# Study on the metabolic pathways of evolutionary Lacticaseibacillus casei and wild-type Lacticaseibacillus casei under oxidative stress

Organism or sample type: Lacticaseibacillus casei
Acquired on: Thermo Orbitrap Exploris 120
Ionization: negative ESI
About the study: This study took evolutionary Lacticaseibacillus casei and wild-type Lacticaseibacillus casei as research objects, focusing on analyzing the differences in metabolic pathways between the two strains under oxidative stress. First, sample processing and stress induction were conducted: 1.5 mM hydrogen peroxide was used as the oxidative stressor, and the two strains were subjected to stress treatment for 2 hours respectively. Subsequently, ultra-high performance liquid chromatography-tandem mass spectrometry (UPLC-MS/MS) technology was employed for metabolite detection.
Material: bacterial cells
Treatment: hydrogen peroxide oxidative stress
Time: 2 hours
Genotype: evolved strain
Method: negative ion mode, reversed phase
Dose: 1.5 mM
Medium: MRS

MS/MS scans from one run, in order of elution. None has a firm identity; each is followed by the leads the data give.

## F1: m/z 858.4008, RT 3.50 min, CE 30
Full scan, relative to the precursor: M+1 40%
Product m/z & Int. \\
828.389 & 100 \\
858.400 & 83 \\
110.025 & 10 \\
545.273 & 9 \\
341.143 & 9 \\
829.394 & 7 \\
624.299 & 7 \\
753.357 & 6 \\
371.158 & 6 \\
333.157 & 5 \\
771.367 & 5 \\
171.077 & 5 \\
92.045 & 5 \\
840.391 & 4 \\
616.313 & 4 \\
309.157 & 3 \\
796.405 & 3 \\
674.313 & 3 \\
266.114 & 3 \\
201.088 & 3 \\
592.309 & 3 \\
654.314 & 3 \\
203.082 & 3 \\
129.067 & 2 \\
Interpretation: C39H56N9O13-; most likely C39H57N9O13 as [M-H]-. No structure assigned. Estimated probability 0.88.
Peak formulas, by exact mass: 858.400 C39H56N9O13- (precursor) | 840.391 C39H54N9O12- (H2O lost) | 828.389 C38H54N9O12- (CH2O lost) | 771.367 C36H51N8O11- (C3H5NO2 lost) | 753.357 C36H49N8O10- | 624.299 C27H42N7O10- | 341.143 C9H21N6O8- | 333.157 C16H21N4O4- | 171.077 C7H11N2O3- | 110.025 C5H4NO2-

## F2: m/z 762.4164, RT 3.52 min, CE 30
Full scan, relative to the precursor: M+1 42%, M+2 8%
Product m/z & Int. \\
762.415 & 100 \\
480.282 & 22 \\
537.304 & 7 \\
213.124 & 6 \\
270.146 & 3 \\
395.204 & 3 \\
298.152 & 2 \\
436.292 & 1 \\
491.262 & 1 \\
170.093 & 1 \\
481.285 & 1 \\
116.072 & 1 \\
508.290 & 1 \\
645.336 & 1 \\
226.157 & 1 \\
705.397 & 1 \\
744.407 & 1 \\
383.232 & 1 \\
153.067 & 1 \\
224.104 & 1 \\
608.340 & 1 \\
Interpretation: C35H56N9O10-; most likely C35H57N9O10 as [M-H]-. No structure assigned. Estimated probability 0.86.
Peak formulas, by exact mass: 762.415 C35H56N9O10- (precursor) | 645.336 C30H45N8O8- | 537.304 C25H41N6O7- | 270.146 C12H20N3O4- | 226.157 C11H20N3O2- | 213.124 C10H17N2O3- | 170.093 C7H12N3O2- | 116.072 C5H10NO2-
Chance of each structure for C35H57N9O10 [M-H]-: CCC(C)C(NC(=O)C1CCCN1C(=O)CNC(=O)C(C)NC(=O)C1CCCN1C(=O)CN)C(=O)NCC(=O)N1CCCC1C(=O)NC(C(=O)O)C(C)C: 41% | CC(C)CC(NC(=O)C1CCCN1C(=O)CNC(=O)C(C)NC(=O)C1CCCN1C(=O)CN)C(=O)NCC(=O)N1CCCC1C(=O)NC(C(=O)O)C(C)C (in silico): 9% | other: 50%

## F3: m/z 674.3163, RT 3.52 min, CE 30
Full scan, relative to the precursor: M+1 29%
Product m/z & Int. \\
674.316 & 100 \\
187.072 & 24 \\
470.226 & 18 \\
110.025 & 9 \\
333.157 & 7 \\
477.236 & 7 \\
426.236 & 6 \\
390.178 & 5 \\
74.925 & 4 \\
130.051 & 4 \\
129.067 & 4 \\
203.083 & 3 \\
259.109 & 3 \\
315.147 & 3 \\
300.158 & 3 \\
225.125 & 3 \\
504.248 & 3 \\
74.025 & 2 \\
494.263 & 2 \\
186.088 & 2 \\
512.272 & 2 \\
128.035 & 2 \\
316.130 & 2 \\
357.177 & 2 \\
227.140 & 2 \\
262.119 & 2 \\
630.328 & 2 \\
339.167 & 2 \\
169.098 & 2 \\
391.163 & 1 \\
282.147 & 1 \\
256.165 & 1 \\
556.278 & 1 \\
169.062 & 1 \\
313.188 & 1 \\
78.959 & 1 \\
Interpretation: C31H44N7O10-; most likely C31H45N7O10 as [M-H]-. No structure assigned. Estimated probability 0.82.
Peak formulas, by exact mass: 674.316 C31H44N7O10- (precursor) | 556.278 C28H38N5O7- | 512.272 C23H38N5O8- | 477.236 C23H33N4O7- | 470.226 C20H32N5O8- | 426.236 C19H32N5O6- | 391.163 C18H23N4O6- | 333.157 C16H21N4O4- | 316.130 C16H18N3O4- | 315.147 C16H19N4O3- | 313.188 C14H25N4O4- | 262.119 C13H16N3O3- | 259.109 C14H15N2O3- | 227.140 C11H19N2O3- | 225.125 C11H17N2O3- | 203.083 C11H11N2O2- | 187.072 C7H11N2O4- | 186.088 C7H12N3O3- | 169.098 C8H13N2O2- | 169.062 C7H9N2O3- | 130.051 C5H8NO3- | 129.067 C5H9N2O2- | 128.035 C5H6NO3- | 110.025 C5H4NO2- | 74.025 C2H4NO2-

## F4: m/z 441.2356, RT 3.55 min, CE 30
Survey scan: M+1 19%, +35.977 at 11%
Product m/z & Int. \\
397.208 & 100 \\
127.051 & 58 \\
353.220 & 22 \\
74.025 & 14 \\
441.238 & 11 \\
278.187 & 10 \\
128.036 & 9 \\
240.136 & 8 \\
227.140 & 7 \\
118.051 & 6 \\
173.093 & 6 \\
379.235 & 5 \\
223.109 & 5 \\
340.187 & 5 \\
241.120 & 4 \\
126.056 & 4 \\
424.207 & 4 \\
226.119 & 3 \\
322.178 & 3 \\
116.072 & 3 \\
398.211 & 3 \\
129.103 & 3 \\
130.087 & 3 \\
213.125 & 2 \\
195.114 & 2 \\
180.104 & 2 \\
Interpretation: C20H33N4O7-; most likely C20H34N4O7 as [M-H]-. No structure assigned.

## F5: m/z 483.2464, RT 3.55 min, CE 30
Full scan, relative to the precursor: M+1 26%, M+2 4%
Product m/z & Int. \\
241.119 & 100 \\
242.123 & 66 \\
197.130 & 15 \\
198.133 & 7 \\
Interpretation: Ion formula probably C22H35N4O8-. Estimated probability 0.88.
Peak formulas, by exact mass: 241.119 C11H17N2O4- | 197.130 C10H17N2O2-

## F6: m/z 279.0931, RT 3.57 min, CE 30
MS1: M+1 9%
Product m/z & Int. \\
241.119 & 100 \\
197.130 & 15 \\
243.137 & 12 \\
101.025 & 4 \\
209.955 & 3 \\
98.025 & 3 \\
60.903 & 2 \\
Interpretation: C11H18ClN2O4-; most likely C11H18N2O4 as [M+Cl]-. No structure assigned. What was isolated is the M+2 isotope of that ion. Estimated probability 0.82.

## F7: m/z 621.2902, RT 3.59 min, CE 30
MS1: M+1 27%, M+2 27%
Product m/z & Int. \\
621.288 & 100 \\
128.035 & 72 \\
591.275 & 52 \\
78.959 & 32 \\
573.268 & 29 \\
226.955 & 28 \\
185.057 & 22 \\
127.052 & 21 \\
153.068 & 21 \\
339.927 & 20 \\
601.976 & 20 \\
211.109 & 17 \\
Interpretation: Fragments with one fitting formula: 128.035 C5H6NO3-, 127.052 C5H7N2O2-. Formula: undetermined. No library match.

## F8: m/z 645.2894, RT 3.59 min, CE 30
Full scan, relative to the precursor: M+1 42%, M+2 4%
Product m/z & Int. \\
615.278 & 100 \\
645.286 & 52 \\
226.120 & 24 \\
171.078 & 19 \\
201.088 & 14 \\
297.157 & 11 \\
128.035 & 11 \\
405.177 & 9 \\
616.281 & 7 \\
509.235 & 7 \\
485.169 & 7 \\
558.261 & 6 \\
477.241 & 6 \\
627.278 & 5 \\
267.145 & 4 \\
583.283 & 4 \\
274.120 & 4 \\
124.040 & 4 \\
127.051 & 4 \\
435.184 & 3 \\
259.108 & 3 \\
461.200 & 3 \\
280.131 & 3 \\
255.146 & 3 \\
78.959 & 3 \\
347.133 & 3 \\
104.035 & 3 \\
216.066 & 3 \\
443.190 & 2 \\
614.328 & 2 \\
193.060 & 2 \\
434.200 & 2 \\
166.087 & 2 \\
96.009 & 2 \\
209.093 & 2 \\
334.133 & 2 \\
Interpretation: C30H41N6O10-; most likely C30H42N6O10 as [M-H]-. No structure assigned. Estimated probability 0.83.
Peak formulas, by exact mass: 645.286 C30H41N6O10- (precursor) | 627.278 C30H39N6O9- (H2O lost) | 615.278 C29H39N6O9- (CH2O lost) | 509.235 C22H33N6O8- | 297.157 C13H21N4O4- | 274.120 C14H16N3O3- | 267.145 C11H23O7- | 226.120 C10H16N3O3- | 201.088 C8H13N2O4- | 171.078 C7H11N2O3- | 128.035 C5H6NO3-
Chance of each structure for C30H42N6O10 [M-H]-: CC(NC(=O)C(NC(=O)C1CCC(=O)N1)C(C)C)C(=O)NC(Cc1ccc(O)cc1)C(=O)N1CCCC1C(=O)NC(CO)C(=O)O (in silico): 18% | other: 82%

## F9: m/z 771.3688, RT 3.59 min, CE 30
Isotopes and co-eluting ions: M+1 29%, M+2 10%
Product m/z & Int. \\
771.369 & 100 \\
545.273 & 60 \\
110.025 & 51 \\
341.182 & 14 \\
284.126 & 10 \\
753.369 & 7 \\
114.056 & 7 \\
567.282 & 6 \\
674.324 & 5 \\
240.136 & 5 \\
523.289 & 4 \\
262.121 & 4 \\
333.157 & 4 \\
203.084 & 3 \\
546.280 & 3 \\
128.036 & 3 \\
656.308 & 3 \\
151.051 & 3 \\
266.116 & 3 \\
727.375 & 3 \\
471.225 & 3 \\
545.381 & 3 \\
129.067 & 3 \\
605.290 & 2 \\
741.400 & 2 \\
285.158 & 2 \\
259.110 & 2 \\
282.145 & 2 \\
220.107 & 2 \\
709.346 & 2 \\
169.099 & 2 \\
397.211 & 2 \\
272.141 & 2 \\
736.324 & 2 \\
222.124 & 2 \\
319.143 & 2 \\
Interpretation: Fragments with one fitting formula: 114.056 C5H8NO2-, 110.025 C5H4NO2-. Formula: undetermined. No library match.

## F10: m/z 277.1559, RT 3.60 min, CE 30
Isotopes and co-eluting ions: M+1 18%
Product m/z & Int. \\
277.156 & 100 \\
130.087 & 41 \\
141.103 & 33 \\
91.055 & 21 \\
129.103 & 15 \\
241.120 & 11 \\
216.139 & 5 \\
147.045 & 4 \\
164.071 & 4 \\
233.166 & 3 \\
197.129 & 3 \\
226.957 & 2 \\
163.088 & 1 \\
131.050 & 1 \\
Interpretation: [M-H]- of C15H22N2O3; a weak lead is H-Phe-Leu-OH, CC(C)CC(NC(=O)C(N)Cc1ccccc1)C(=O)O or something close to it. Likely class: Carboxylic acids and derivatives. Estimated probability 0.65.
Peak formulas, by exact mass: 277.156 C15H21N2O3- (precursor) | 233.166 C14H21N2O- (CO2 lost) | 216.139 C14H18NO- (CH3NO2 lost) | 197.129 C10H17N2O2- (C5H4O lost) | 164.071 C9H10NO2- | 147.045 C9H7O2- | 141.103 C7H13N2O- | 130.087 C6H12NO2- | 129.103 C6H13N2O- | 91.055 C7H7-
Chance of each structure for C15H22N2O3 [M-H]-: H-Phe-Leu-OH, CC(C)CC(NC(=O)C(N)Cc1ccccc1)C(=O)O: 17% | Phenylalanylisoleucine, CCC(C)C(NC(=O)C(N)Cc1ccccc1)C(=O)O: 12% | other: 71%

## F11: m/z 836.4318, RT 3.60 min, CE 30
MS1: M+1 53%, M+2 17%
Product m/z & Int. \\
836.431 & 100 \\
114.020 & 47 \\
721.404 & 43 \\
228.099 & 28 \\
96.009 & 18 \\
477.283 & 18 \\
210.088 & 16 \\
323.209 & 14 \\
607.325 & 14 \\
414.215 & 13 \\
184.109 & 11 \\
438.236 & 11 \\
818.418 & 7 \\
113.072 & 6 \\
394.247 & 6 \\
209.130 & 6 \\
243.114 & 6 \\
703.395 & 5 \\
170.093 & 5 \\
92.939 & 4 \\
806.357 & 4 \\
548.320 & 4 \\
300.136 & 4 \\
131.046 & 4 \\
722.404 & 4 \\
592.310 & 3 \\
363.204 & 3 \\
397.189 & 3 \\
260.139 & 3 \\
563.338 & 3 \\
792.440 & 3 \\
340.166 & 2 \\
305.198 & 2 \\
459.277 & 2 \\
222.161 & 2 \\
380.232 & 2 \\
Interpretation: [M-H]- of C41H59N9O10; a weak lead is CCC(C)C(NC(=O)C1CCCN1C(=O)CNC(=O)C1CCCN1C(=O)C(Cc1ccccc1)NC(=O)C1CCCN1)C(=O)N1CCCC1C(=O)NC(CC(N)=O)C(=O)O or something close to it. Estimated probability 0.51.
Peak formulas, by exact mass: 836.431 C41H58N9O10- (precursor) | 818.418 C41H56N9O9- (H2O lost) | 792.440 C40H58N9O8- (CO2 lost) | 721.404 C37H53N8O7- | 592.310 C27H42N7O8- | 414.215 C21H28N5O4- | 323.209 C16H27N4O3- | 300.136 C16H18N3O3- | 243.114 C14H15N2O2- | 228.099 C9H14N3O4- | 222.161 C12H20N3O- | 210.088 C9H12N3O3- | 209.130 C11H17N2O2- | 184.109 C8H14N3O2- | 170.093 C7H12N3O2- | 131.046 C4H7N2O3- | 114.020 C4H4NO3- | 113.072 C5H9N2O- | 96.009 C4H2NO2-
Chance of each structure for C41H59N9O10 [M-H]-: CCC(C)C(NC(=O)C1CCCN1C(=O)CNC(=O)C1CCCN1C(=O)C(Cc1ccccc1)NC(=O)C1CCCN1)C(=O)N1CCCC1C(=O)NC(CC(N)=O)C(=O)O: 27% | CC(C)CC(NC(=O)C1CCCN1C(=O)CNC(=O)C1CCCN1C(=O)C(Cc1ccccc1)NC(=O)C1CCCN1)C(=O)N1CCCC1C(=O)NC(CC(N)=O)C(=O)O (in silico): 5% | other: 68%

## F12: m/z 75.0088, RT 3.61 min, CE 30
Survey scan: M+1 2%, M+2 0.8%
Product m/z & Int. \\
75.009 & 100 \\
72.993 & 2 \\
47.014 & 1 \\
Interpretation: Ion formula C2H3O3-; adduct and structure open. Possibly formed in the source.

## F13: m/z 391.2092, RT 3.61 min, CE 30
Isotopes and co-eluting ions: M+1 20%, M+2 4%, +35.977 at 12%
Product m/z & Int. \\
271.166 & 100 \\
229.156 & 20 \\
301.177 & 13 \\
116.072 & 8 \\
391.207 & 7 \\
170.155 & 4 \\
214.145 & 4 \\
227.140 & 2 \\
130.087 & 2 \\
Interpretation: Mass differences fit C6H10O5 to 229.156. Candidate ion formulas, none certain: C17H31N2O8- 0.78. Assuming C17H31N2O8-: assigned ions: 301.177 C14H25N2O5-, 271.166 C13H23N2O4-, 229.156 C11H21N2O3-, 170.155 C10H20NO-, 116.072 C5H10NO2-. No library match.

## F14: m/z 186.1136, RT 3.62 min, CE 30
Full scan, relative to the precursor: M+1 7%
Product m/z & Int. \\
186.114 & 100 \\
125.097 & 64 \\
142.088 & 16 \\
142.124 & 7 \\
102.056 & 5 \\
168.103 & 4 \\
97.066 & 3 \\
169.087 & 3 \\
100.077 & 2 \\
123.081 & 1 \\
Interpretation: Tentatively 9-amino-9-oxononanoic acid, NC(=O)CCCCCCCC(=O)O (C9H17NO3, [M-H]-). Estimated probability 0.59.
Peak formulas, by exact mass: 186.114 C9H16NO3- (precursor) | 169.087 C9H13O3- (NH3 lost) | 168.103 C9H14NO2- (H2O lost) | 142.124 C8H16NO- (CO2 lost) | 142.088 C7H12NO2- (C2H4O lost) | 125.097 C8H13O- (CH3NO2 lost) | 102.056 C4H8NO2- (C5H8O lost) | 97.066 C6H9O- (C3H7NO2 lost)
Chance of each structure for C9H17NO3 [M-H]-: 9-amino-9-oxononanoic acid, NC(=O)CCCCCCCC(=O)O: 59% | 8-amino-2-methyl-8-oxooctanoic acid, CC(CCCCCC(N)=O)C(=O)O: 4% | other: 37%

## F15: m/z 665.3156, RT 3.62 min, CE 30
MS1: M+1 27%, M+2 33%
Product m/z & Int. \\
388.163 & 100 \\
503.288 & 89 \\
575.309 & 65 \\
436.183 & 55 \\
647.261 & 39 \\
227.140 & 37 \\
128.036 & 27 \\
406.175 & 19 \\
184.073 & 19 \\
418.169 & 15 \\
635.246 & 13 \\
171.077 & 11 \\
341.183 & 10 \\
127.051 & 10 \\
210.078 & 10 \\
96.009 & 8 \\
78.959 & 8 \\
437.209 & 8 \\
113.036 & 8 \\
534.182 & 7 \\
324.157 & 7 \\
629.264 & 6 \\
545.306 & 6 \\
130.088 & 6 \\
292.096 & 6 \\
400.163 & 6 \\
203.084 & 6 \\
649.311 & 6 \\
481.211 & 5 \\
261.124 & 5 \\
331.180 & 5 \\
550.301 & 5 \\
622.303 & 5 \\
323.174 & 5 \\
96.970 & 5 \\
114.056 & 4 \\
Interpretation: Ion formula probably C28H44F3N6O9-. This ion alone may not settle the call. Estimated probability 0.55.
Peak formulas, by exact mass: 575.309 C26H44FN4O9- (C2F2N2 lost) | 534.182 C21H27F3N5O8- | 436.183 C19H26N5O7- | 400.163 C16H23FN5O6- | 388.163 C18H23F3N2O4-• | 331.180 C11H25F2N4O5- | 261.124 C14H17N2O3- | 227.140 C11H19N2O3- | 203.084 C8H12FN2O3- | 184.073 C7H10N3O3- | 171.077 C7H11N2O3- | 130.088 C6H12NO2- | 127.051 C5H7N2O2- | 114.056 C5H8NO2-
